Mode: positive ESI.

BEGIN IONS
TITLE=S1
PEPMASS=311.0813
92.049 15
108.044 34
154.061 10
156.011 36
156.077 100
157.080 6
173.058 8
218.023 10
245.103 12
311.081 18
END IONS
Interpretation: Assigned ions: 156.077 C6H10N3O2+, 156.011 C6H6NO2S+, 108.044 C6H6NO+. Likely Sulfadimethoxine, COc1cc(NS(=O)(=O)c2ccc(N)cc2)nc(OC)n1 (C12H14N4O4S, [M+H]+). Likely class: Benzene and substituted derivatives. Estimated probability 0.79. Retention time: 4.4 min.
Chance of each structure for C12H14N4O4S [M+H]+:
Sulfadimethoxine, COc1cc(NS(=O)(=O)c2ccc(N)cc2)nc(OC)n1 79%
sulphamoprine, COc1cc(OC)nc(NS(=O)(=O)c2ccc(N)cc2)n1 9%
Sulfadoxine, COc1ncnc(NS(=O)(=O)c2ccc(N)cc2)c1OC 5%
not listed 7%

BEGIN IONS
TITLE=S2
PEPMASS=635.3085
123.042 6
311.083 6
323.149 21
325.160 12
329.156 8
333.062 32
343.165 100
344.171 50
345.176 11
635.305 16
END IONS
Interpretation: Tentative composition C34H43N4O8+. A better scan would help confirm this. Estimated probability 0.69. Retention time: 4.4 min.

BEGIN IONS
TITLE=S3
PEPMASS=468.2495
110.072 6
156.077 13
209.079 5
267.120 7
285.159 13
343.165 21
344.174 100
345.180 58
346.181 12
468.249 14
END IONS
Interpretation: Tentative composition C26H34N3O5+. May be an in-source fragment. Estimated probability 0.80. Retention time: 4.4 min.

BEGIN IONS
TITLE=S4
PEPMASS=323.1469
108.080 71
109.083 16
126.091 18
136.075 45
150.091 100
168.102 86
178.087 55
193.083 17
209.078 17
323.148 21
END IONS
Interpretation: Tentative composition C15H24NaO6+. This spectrum alone may not be enough to confirm it. Some main peaks are unassigned, so the spectrum may be mixed. Retention time: 4.5 min.

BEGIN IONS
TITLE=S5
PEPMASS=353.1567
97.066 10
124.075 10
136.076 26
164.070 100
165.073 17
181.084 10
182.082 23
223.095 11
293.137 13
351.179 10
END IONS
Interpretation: Small ions: 136.076 C8H10NO+, 124.075 C7H10NO+. Retention time: 4.5 min.

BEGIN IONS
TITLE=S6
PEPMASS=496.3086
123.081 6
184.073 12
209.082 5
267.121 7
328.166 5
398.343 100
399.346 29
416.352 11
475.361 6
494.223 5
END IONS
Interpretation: Neutral losses: SO3 to 416.352. Peaks explained: 416.352 C27H46NO2+, 267.121 C18H19S+. Tentative composition C27H46NO5S+. Retention time: 4.6 min.

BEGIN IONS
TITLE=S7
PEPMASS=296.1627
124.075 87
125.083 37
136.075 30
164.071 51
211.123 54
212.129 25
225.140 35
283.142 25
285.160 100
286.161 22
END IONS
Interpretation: Small ions: 136.075 C8H10NO+, 124.075 C7H10NO+. Retention time: 4.7 min.

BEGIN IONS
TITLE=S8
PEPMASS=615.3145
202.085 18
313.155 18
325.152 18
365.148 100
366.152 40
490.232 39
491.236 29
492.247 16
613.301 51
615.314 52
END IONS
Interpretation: Peaks explained: 325.152 C17H22N2NaO3+, 313.155 C18H21N2O3+. [M+Na]+ of C33H44N4O6; best candidate, uncertain: Urobilinogen, CCC1=C(C)C(Cc2[nH]c(Cc3[nH]c(CC4NC(=O)C(C)=C4CC)c(C)c3CCC(=O)O)c(CCC(=O)O)c2C)NC1=O. Estimated probability 0.62. Retention time: 4.7 min.
Chance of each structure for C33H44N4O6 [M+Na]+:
Urobilinogen, CCC1=C(C)C(Cc2[nH]c(Cc3[nH]c(CC4NC(=O)C(C)=C4CC)c(C)c3CCC(=O)O)c(CCC(=O)O)c2C)NC1=O 62%
CCC1=C(C)C(Cc2[nH]c(Cc3[nH]c(CC4NC(=O)C(CC)=C4C)c(C)c3CCC(=O)O)c(CCC(=O)O)c2C)NC1=O 5%
not listed 33%

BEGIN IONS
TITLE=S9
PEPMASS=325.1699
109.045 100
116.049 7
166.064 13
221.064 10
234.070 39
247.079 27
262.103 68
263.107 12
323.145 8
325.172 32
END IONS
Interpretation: Likely Citalopram, CN(C)CCCC1(c2ccc(F)cc2)OCc2cc(C#N)ccc21 (C20H21FN2O, [M+H]+). Estimated probability 0.87. Retention time: 4.7 min.
Chance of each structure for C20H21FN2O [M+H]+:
Citalopram, CN(C)CCCC1(c2ccc(F)cc2)OCc2cc(C#N)ccc21 87%
not listed 13%

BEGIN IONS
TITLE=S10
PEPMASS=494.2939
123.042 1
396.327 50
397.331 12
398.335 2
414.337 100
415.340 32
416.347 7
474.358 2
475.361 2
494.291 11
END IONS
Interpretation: Neutral losses: SO3 to 414.337. Peaks explained: 414.337 C27H44NO2+, 396.327 C27H42NO+. Likely formula C27H43NO5S ([M+H]+, ion C27H44NO5S+). Estimated probability 0.81. Retention time: 4.8 min.

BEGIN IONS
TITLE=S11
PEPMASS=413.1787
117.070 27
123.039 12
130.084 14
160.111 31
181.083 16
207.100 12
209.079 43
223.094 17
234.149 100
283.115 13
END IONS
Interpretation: Small ions: 117.070 C9H9+. Retention time: 4.9 min.

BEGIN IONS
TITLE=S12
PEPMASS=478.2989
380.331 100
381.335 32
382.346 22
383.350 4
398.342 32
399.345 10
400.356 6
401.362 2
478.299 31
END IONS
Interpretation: Neutral losses: SO3 to 398.342. Fragment formulas: 398.342 C27H44NO+, 382.346 C27H44N+, 380.331 C27H42N+. Tentative composition C27H44NO4S+. Likely class: Steroids and steroid derivatives. Estimated probability 0.63. Retention time: 4.9 min.

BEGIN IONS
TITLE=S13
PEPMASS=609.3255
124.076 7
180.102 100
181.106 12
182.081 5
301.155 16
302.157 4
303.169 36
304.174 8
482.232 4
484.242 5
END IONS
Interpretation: Main product ions: 303.169 C17H23N2O3+, 301.155 C17H21N2O3+, 182.081 C9H12NO3+, 180.102 C10H14NO2+, 124.076 C7H10NO+. Likely formula C33H44N4O7 ([M+H]+, ion C33H45N4O7+). Likely class: Tetrapyrroles and derivatives. Estimated probability 0.84. Retention time: 5.0 min.
Chance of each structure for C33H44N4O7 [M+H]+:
CCC1=C(C)C(Cc2[nH]c(Cc3[nH]c(CC4NC(=O)C(C)=C4CCO)c(C)c3CCC(=O)O)c(CCC(=O)O)c2C)NC1=O 30%
CC=C1C(=O)NC(Cc2[nH]c(Cc3[nH]c(=CC4NC(=O)C(C)C4CC)c(=CO)c3CCC(=O)O)c(CCC(=O)O)c2C)C1C 4%
CCC1C(=O)NC(Cc2[nH]c(Cc3[nH]c(C=C4NC(=O)C(C)C4CC)c(C)c3CCC(=O)O)c(CCC(=O)O)c2C)C1=CO 4%
not listed 62%

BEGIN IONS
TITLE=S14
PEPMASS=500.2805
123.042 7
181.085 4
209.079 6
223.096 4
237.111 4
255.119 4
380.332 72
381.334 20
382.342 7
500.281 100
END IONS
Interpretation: Tentative composition C27H43NNaO4S+. Retention time: 5.0 min.

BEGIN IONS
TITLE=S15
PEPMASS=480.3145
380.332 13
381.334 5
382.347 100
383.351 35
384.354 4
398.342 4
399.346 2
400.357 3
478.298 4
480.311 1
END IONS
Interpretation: Likely formula C27H45NO4S ([M+H]+, ion C27H46NO4S+). A better scan would help confirm this. Estimated probability 0.72. Retention time: 5.0 min.

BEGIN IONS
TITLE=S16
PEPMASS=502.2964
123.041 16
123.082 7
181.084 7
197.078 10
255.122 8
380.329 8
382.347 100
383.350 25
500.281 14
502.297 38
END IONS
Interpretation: Tentative composition C27H45NNaO4S+. Retention time: 5.0 min.

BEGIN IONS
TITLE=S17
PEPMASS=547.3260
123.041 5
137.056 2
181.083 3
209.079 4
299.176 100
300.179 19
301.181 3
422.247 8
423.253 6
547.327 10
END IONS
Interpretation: Fragment formulas: 422.247 C30H32NO+, 299.176 C18H23N2O2+. Likely formula C32H42N4O4 ([M+H]+, ion C32H43N4O4+). Estimated probability 0.77. Retention time: 5.1 min.

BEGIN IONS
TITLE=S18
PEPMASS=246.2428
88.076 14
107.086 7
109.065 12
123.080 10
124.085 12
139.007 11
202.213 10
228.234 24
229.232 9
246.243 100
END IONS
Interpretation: Fragments: 107.086 C8H11+, 88.076 C4H10NO+. Tentative composition C14H32NO2+. Retention time: 5.1 min.

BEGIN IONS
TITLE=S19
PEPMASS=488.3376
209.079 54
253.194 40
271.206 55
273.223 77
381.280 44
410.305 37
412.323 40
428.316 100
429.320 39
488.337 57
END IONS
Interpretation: Neutral losses: C2H4O2 to 428.316. Composition C29H46NO5+; not identified further. A better scan would help confirm this. Retention time: 5.1 min.

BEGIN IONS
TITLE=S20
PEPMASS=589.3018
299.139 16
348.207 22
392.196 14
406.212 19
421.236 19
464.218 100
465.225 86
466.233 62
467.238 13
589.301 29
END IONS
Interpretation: Peaks explained: 466.233 C26H32N3O5+, 464.218 C26H30N3O5+, 406.212 C24H28N3O3+, 348.207 C22H26N3O+. Likely formula C33H40N4O6 ([M+H]+, ion C33H41N4O6+). Estimated probability 0.87. Retention time: 5.1 min.
Chance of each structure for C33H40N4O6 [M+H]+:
CC=C1C(=CC2=NC(=Cc3[nH]c(CC4NC(=O)C(CC)=C4C)c(C)c3CCC(=O)O)C(CCC(=O)O)=C2C)NC(=O)C1C (in silico) 13%
not listed 87%

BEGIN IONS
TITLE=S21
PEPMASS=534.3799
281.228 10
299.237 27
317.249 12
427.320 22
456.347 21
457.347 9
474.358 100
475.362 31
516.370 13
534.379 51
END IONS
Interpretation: Neutral losses: C2H4O2 to 474.358. Likely formula C31H51NO6 ([M+H]+, ion C31H52NO6+). Estimated probability 0.71. Retention time: 5.2 min.

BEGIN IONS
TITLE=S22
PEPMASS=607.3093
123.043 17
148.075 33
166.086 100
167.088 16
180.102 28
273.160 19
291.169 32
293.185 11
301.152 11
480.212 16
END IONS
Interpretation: Tentative composition C30H48NaO11+. This ion alone may not settle the call. Some main peaks are unassigned, so the spectrum may be mixed. Retention time: 5.3 min.

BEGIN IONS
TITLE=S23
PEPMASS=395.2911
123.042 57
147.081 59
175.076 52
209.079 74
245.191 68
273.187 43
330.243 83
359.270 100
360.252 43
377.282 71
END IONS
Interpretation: Neutral losses: 2 H2O to 359.270. Tentative composition C22H39N2O4+. A better scan would help confirm this. Estimated probability 0.78. Retention time: 5.3 min.

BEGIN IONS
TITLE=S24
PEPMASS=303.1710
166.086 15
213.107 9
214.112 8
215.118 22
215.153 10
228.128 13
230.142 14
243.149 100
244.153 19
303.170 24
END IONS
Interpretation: Neutral losses: C2H4O2 to 243.149. Tentative composition C17H23N2O3+. May be an in-source fragment. Estimated probability 0.79. Retention time: 5.3 min.

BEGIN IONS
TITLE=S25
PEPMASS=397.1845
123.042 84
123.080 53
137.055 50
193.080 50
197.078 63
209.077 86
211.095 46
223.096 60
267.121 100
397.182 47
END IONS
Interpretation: Tentative composition C18H30NaO8+. This spectrum alone may not be enough to confirm it. Estimated probability 0.61. Retention time: 5.5 min.

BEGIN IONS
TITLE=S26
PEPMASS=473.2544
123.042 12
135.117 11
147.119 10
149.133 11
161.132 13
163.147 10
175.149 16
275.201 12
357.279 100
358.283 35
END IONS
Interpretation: Small ions: 161.132 C12H17+, 135.117 C10H15+. Retention time: 5.6 min.

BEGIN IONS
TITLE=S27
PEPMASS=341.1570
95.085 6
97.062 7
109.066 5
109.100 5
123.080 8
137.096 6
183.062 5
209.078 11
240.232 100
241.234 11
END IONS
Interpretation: Tentative composition C15H26NaO7+. This spectrum alone may not be enough to confirm it. Some main peaks are unassigned, so the spectrum may be mixed. Retention time: 5.7 min.

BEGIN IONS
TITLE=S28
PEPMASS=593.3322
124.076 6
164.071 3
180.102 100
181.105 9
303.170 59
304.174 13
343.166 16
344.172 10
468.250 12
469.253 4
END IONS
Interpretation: Fragment formulas: 343.166 C19H23N2O4+, 303.170 C17H23N2O3+, 180.102 C10H14NO2+. [M+H]+ of C33H44N4O6; best candidate, uncertain: Urobilinogen, CCC1=C(C)C(Cc2[nH]c(Cc3[nH]c(CC4NC(=O)C(C)=C4CC)c(C)c3CCC(=O)O)c(CCC(=O)O)c2C)NC1=O. Likely class: Tetrapyrroles and derivatives. Estimated probability 0.65. Retention time: 5.8 min.
Chance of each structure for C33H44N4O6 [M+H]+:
Urobilinogen, CCC1=C(C)C(Cc2[nH]c(Cc3[nH]c(CC4NC(=O)C(C)=C4CC)c(C)c3CCC(=O)O)c(CCC(=O)O)c2C)NC1=O 65%
CCC1=C(C)C(Cc2[nH]c(Cc3[nH]c(CC4NC(=O)C(CC)=C4C)c(C)c3CCC(=O)O)c(CCC(=O)O)c2C)NC1=O 6%
not listed 29%

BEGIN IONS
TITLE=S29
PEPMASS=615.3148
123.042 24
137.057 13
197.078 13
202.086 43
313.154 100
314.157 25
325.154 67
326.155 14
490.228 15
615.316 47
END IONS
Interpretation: Peaks explained: 325.154 C19H21N2O3+, 313.154 C18H21N2O3+, 202.086 C12H12NO2+. Tentative composition C33H44N4NaO6+. Estimated probability 0.70. Retention time: 5.8 min.
Chance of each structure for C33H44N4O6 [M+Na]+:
Urobilinogen, CCC1=C(C)C(Cc2[nH]c(Cc3[nH]c(CC4NC(=O)C(C)=C4CC)c(C)c3CCC(=O)O)c(CCC(=O)O)c2C)NC1=O 47%
not listed 53%

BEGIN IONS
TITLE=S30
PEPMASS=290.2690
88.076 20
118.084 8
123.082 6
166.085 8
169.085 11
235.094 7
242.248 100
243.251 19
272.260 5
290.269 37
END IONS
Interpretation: Tentative composition C16H36NO3+. This spectrum alone may not be enough to confirm it. Estimated probability 0.74. Retention time: 5.9 min.

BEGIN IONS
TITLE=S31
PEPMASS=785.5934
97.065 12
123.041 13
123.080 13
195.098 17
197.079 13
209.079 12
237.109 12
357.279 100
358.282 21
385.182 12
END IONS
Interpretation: Peaks explained: 357.279 C24H37O2+, 97.065 C6H9O+. Tentative composition C48H81O8+. Estimated probability 0.81. Retention time: 6.4 min.

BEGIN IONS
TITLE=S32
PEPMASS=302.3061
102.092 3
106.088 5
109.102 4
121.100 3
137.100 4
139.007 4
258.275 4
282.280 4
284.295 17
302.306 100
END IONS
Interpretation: Neutral losses: H2O to 284.295. Peaks explained: 284.295 C18H38NO+, 109.102 C8H13+, 102.092 C5H12NO+. Tentative composition C18H40NO2+. Retention time: 6.5 min.

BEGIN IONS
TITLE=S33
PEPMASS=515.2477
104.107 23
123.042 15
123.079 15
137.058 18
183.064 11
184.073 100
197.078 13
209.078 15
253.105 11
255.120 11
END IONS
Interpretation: Small ions: 104.107 C5H14NO+. Retention time: 6.5 min.

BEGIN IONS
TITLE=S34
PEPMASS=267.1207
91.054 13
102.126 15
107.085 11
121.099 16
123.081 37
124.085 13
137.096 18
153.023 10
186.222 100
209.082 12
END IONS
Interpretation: Small ions: 137.096 C9H13O+, 91.054 C7H7+. Retention time: 6.8 min.

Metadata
Species named by the depositors: Homo sapiens
Instrument: maXis
Preparation in this study: Ethanol extraction of food, fecal and plasma samples; C18 reversed-phase UHPLC, positive polarity, Bruker maXis Impact qTOF LC-MS/MS.
Study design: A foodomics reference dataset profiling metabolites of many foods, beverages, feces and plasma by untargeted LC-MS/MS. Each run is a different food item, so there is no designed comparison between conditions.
Extract: ethanol
Method: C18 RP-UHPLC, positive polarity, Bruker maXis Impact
Study: CIAO C18-LC-MS/MS Positive Polarity
